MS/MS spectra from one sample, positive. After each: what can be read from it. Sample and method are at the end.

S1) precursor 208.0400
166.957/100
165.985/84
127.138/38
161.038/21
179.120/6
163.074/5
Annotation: Likely inorganic or metal-containing ion. This scan alone may not settle the call. Estimated probability 0.78. Eluted at 21.8 min.

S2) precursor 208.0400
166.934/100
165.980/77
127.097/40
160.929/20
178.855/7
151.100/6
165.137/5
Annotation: Likely inorganic or metal-containing ion. This scan alone may not settle the call. Estimated probability 0.78. Eluted at 21.8 min.

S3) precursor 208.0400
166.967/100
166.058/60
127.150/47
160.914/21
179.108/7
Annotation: Likely inorganic or metal-containing ion. This scan alone may not settle the call. Estimated probability 0.78. Eluted at 21.8 min.

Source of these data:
Source: Thalassiosira pseudonana
Instrument: Thermo Scientific LTQ FT Ultra
Study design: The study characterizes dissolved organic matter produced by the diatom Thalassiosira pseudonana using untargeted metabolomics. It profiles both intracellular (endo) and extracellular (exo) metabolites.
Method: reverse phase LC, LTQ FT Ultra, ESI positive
Extract: 90:10 water:acetonitrile
Project: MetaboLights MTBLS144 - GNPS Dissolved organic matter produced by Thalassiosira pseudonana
